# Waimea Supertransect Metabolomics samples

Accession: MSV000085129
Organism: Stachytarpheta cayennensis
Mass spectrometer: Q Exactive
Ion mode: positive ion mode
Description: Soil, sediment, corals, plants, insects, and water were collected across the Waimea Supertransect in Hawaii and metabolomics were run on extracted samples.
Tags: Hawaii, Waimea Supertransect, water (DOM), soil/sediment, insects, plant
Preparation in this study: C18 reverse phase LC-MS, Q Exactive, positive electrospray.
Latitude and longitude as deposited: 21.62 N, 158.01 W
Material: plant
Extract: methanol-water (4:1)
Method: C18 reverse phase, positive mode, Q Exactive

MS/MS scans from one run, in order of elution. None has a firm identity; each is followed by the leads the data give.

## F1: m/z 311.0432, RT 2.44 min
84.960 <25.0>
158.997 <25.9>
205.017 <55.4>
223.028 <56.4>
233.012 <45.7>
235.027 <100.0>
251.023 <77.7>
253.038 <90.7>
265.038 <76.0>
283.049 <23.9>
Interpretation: Reads as metal adduct ion. (p = 0.70)

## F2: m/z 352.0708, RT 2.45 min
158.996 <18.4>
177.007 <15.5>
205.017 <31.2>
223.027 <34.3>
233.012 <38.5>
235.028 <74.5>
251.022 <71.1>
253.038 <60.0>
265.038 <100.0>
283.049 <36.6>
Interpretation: Reads as metal adduct ion. (p = 0.82)

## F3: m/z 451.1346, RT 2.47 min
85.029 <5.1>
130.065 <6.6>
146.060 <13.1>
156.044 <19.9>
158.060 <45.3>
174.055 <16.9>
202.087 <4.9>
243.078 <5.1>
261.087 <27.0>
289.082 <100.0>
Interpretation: Ion C20H23N2O10+, likely [M+H]+ of C20H22N2O10; structure open. Class: Carboxylic acids and derivatives. (p = 0.85).
Chance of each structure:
O=C(CC(NC(=O)c1cnc2ccccc2c1)C(=O)O)OC1OC(CO)C(O)C(O)C1O as [M+H]+ (in silico), p=0.04
O=C(O)CC(NC(=O)CC1C(=O)N(C2OC(CO)C(O)C(O)C2O)c2ccccc21)C(=O)O as [M+H-H2O]+, p=0.04
O=C(O)CC(NC(=O)c1cnc2ccccc2c1)C(=O)OC1OC(CO)C(O)C(O)C1O as [M+H]+ (in silico), p=0.03
other, p=0.89
Peak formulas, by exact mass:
289.082 C14H13N2O5+
261.087 C13H13N2O4+
243.078 C13H11N2O3+
202.087 C12H12NO2+
174.055 C10H8NO2+
158.060 C10H8NO+
156.044 C10H6NO+
146.060 C9H8NO+
130.065 C9H8N+
85.029 C4H5O2+

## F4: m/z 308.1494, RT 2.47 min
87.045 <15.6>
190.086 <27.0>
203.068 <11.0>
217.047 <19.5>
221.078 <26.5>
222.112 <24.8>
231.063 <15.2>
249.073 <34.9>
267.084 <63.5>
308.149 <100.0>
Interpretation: Composition C16H22NO5+; not identified further. A better scan would help confirm this.

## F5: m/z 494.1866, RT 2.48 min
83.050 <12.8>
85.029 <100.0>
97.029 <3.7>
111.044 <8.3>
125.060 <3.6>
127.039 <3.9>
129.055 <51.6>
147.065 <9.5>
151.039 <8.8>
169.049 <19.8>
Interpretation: Tentatively COc1cc(C(=O)O)ccc1OC1OC(CO)C(O)C(O)C1OC1OC(C)C(O)C(O)C1O or a related isomer (C20H28O13, [M+NH4]+). Class: Tannins. (p = 0.53).
Peak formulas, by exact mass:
169.049 C8H9O4+
151.039 C8H7O3+
147.065 C6H11O4+
129.055 C6H9O3+
111.044 C6H7O2+
85.029 C4H5O2+
83.050 C5H7O+

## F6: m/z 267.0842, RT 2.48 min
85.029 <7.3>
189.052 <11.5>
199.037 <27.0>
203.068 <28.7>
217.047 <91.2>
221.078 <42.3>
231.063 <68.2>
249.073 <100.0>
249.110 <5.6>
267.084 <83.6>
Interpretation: Ion formula probably C11H16NaO6+. This ion alone may not settle the call. (p = 0.85).
Peak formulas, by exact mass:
267.084 C11H16NaO6+ precursor
249.073 C11H14NaO5+
221.078 C10H14NaO4+
203.068 C10H12NaO3+
189.052 C9H10NaO3+
85.029 C4H5O2+

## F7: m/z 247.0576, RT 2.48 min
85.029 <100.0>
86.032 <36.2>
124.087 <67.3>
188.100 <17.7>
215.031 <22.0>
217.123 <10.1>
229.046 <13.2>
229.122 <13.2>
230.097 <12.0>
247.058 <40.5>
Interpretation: Ion formula probably C11H12NaO5+. This ion alone may not settle the call.

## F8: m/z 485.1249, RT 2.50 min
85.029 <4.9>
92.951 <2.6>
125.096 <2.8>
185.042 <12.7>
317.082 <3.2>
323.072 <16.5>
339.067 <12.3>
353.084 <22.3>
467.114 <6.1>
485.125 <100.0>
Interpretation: Ion formula probably C19H26NaO13+. A better scan would help confirm this.

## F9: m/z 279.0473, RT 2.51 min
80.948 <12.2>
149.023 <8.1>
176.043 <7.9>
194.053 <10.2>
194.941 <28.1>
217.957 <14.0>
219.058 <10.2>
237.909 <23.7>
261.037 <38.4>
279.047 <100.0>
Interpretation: Reads as inorganic or metal-containing ion. (p = 0.80)

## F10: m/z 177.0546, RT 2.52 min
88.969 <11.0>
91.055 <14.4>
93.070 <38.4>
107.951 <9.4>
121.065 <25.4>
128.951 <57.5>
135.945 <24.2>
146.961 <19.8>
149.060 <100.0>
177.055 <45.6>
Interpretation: Ion formula probably C10H9O3+. (p = 0.72).
Peak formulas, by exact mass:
177.055 C10H9O3+ precursor
149.060 C9H9O2+
121.065 C8H9O+
93.070 C7H9+
91.055 C7H7+

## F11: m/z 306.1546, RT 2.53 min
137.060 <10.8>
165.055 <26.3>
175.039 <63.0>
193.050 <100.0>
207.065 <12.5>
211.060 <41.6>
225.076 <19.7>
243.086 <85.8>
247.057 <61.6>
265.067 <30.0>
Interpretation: Ion C13H24NO7+, likely [M+NH4]+ of C13H20O7; structure open. (p = 0.85).
Peak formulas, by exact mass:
243.086 C11H15O6+
225.076 C11H13O5+
211.060 C10H11O5+
207.065 C11H11O4+
193.050 C10H9O4+
175.039 C10H7O3+
165.055 C9H9O3+
137.060 C8H9O2+

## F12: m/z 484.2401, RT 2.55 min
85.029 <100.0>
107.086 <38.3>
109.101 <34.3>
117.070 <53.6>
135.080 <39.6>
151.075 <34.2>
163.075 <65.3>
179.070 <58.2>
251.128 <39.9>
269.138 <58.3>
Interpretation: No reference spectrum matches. No formula scored well. Low-mass fragments fit 135.080 C9H11O+, 117.070 C9H9+, 109.101 C8H13+, 107.086 C8H11+, 85.029 C4H5O2+.

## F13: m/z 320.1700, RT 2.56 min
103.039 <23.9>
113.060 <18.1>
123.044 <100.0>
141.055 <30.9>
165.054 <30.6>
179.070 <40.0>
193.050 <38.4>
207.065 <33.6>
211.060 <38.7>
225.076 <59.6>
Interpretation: Ion C14H26NO7+, likely [M+NH4]+ of C14H22O7; structure open. (p = 0.77).
Peak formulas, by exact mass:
225.076 C11H13O5+
207.065 C11H11O4+
165.054 C9H9O3+
141.055 C7H9O3+
123.044 C7H7O2+
113.060 C6H9O2+
103.039 C4H7O3+

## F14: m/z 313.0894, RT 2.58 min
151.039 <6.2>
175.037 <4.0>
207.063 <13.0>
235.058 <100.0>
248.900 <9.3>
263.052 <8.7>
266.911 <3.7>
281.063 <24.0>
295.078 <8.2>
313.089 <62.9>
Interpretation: Ion formula probably C12H18NaO8+. This ion alone may not settle the call. (p = 0.79).
Peak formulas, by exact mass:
313.089 C12H18NaO8+ precursor
281.063 C11H14NaO7+
235.058 C10H12NaO5+
207.063 C9H12NaO4+
175.037 C8H8NaO3+
151.039 C8H7O3+

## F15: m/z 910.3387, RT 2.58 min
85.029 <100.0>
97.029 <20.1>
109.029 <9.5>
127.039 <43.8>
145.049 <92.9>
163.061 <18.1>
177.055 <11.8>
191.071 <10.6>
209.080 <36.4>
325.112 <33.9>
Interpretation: Ion C35H60NO26+, likely [M+NH4]+ of C35H56O26; structure open. (p = 0.73).
Peak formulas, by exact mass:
209.080 C11H13O4+
191.071 C11H11O3+
177.055 C10H9O3+
163.061 C6H11O5+
145.049 C6H9O4+
127.039 C6H7O3+
109.029 C6H5O2+
97.029 C5H5O2+
85.029 C4H5O2+

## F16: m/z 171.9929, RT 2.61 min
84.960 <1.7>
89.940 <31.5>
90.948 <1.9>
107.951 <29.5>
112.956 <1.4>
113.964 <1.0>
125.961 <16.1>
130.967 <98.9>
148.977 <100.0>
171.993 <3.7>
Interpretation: Reads as inorganic or metal-containing ion. (p = 0.80)

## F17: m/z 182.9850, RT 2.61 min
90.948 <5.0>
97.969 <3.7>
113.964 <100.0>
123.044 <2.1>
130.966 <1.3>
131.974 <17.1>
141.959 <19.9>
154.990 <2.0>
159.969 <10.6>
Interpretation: Reads as inorganic or metal-containing ion. (p = 0.80)

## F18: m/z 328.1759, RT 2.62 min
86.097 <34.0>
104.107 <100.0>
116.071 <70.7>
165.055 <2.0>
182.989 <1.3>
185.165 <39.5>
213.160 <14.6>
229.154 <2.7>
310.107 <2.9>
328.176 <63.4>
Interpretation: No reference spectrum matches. No formula scored well. Low-mass fragments fit 116.071 C5H10NO2+, 104.107 C5H14NO+, 86.097 C5H12N+. Often a marker: 104.107 (choline), 86.097 (leucine or isoleucine immonium); isomers are possible.

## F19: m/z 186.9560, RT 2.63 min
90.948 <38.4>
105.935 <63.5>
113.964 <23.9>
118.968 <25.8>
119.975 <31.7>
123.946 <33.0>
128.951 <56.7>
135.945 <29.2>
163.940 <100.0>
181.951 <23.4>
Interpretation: Reads as inorganic or metal-containing ion. (p = 0.80)

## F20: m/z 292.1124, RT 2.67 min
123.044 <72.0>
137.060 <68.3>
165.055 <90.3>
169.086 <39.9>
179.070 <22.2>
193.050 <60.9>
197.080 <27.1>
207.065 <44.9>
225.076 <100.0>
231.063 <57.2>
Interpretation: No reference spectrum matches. No formula scored well. Low-mass fragments fit 123.044 C7H7O2+.

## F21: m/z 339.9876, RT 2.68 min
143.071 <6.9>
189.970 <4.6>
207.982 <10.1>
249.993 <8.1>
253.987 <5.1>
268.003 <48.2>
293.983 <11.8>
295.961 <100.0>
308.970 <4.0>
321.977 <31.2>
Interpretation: Reads as inorganic or metal-containing ion. (p = 0.80)

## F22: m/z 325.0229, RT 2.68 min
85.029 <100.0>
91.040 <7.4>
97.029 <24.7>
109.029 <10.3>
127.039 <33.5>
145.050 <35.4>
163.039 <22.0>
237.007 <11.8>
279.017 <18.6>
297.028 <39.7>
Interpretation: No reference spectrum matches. Ranked ion formulas (unconfirmed): C10H13O10S+ 0.50. Neutral losses: CO to 297.028, CH2O2 to 279.017. Low-mass fragments fit 145.050 C6H9O4+, 127.039 C6H7O3+, 109.029 C6H5O2+, 97.029 C5H5O2+, 91.040 C3H7O3+, 85.029 C4H5O2+.

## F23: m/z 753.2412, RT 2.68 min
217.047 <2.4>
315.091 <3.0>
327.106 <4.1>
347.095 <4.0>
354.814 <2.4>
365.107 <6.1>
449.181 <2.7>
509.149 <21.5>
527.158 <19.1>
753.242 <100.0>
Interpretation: Ion C29H46NaO21+, likely [M+Na]+ of C29H46O21; structure open. (p = 0.88).
Peak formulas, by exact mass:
753.242 C29H46NaO21+ precursor
527.158 C18H32NaO16+
509.149 C18H30NaO15+
365.107 C12H22NaO11+
347.095 C12H20NaO10+
327.106 C13H20NaO8+
217.047 C10H10NaO4+

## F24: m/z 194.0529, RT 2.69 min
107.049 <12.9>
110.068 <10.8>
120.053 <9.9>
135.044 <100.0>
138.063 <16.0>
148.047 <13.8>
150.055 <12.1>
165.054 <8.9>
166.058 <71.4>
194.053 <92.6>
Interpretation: Composition C10H9O4+; not identified further. What was isolated is the M+1 isotope of that ion.

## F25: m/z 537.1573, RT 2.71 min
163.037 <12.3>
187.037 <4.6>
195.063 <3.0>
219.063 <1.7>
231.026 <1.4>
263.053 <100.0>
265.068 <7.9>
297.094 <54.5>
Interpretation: Ion C23H30NaO13+, likely [M+Na]+ of C23H30O13; structure open. (p = 0.80).
Peak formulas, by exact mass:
297.094 C12H18NaO7+
265.068 C11H14NaO6+
263.053 C11H12NaO6+
187.037 C9H8NaO3+
163.037 C7H8NaO3+

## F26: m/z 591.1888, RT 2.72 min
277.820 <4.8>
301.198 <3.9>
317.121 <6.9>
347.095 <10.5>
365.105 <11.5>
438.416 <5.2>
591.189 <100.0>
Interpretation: Ion formula probably C23H36NaO16+. (p = 0.86).
Peak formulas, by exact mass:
591.189 C23H36NaO16+ precursor
365.105 C12H22NaO11+
347.095 C12H20NaO10+
317.121 C12H22NaO8+

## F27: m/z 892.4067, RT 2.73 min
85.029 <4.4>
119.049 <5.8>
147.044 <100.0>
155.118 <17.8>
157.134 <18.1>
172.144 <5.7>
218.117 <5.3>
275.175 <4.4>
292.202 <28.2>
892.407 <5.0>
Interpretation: Ion formula probably C43H62N3O17+. (p = 0.68).
Peak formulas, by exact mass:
892.407 C43H62N3O17+ precursor
292.202 C16H26N3O2+
218.117 C13H16NO2+
172.144 C8H18N3O+
157.134 C8H17N2O+
155.118 C8H15N2O+
147.044 C9H7O2+
119.049 C8H7O+
85.029 C4H5O2+

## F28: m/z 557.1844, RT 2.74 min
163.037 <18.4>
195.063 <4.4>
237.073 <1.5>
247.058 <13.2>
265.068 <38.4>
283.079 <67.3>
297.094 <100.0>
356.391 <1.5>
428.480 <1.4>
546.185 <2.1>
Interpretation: Ion formula probably C23H34NaO14+. (p = 0.50).
Peak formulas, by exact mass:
297.094 C12H18NaO7+
283.079 C11H16NaO7+
265.068 C11H14NaO6+
247.058 C11H12NaO5+
195.063 C8H12NaO4+
163.037 C7H8NaO3+

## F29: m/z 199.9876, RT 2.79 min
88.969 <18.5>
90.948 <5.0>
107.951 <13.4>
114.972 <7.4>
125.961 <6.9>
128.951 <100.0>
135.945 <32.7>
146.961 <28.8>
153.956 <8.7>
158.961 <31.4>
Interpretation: Reads as inorganic or metal-containing ion. (p = 0.80)

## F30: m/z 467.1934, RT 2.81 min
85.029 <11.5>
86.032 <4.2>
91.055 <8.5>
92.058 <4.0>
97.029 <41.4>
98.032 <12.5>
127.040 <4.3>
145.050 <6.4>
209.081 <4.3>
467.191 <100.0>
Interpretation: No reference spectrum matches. No formula scored well. Low-mass fragments fit 145.050 C6H9O4+, 127.040 C6H7O3+, 97.029 C5H5O2+, 91.055 C7H7+. Often a marker: 91.055 (benzyl or tropylium); isomers are possible.

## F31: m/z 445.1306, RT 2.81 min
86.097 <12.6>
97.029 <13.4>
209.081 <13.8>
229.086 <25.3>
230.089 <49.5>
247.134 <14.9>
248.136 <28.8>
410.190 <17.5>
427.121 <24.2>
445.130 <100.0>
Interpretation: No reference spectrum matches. No formula scored well. Neutral losses: H2O to 427.121. Low-mass fragments fit 97.029 C5H5O2+, 86.097 C5H12N+. Often a marker: 86.097 (leucine or isoleucine immonium); isomers are possible.

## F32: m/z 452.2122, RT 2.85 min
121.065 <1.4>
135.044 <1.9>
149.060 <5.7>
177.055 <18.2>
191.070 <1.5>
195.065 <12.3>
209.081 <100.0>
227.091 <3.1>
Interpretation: Tentatively 7-O-Ethylmorroniside, CCOC1CC2C(C(=O)OC)=COC(OC3OC(CO)C(O)C(O)C3O)C2C(C)O1 or a related isomer (C19H30O11, [M+NH4]+). Class: Prenol lipids. (p = 0.51).
Chance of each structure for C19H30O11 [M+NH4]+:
7-O-Ethylmorroniside, CCOC1CC2C(C(=O)OC)=COC(OC3OC(CO)C(O)C(O)C3O)C2C(C)O1, p=0.36
Secologanin dimethyl acetal, C=CC1C(OC2OC(CO)C(O)C(O)C2O)OC=C(C(=O)OC)C1CC(OC)OC, p=0.04
CCOC1CC(C)(O)C2C(OC3OC(CO)C(O)C(O)C3O)OC=C(C(=O)OC)C12 (in silico), p=0.04
CCOC1(C)CC(O)C2C(C(=O)OC)=COC(OC3OC(CO)C(O)C(O)C3O)C21 (in silico), p=0.03
other, p=0.53
Peak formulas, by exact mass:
209.081 C11H13O4+
195.065 C10H11O4+
177.055 C10H9O3+
149.060 C9H9O2+

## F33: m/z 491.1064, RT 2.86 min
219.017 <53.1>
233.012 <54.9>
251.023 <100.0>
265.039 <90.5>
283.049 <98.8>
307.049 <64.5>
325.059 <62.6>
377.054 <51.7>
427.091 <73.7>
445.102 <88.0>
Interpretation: Reads as metal adduct ion. (p = 0.52)

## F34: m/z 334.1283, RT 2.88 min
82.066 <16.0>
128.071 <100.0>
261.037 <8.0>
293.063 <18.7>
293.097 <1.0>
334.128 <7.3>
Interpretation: Ion formula probably C17H20NO6+. This ion alone may not settle the call. (p = 0.81).
Peak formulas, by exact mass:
334.128 C17H20NO6+ precursor
128.071 C6H10NO2+
82.066 C5H8N+
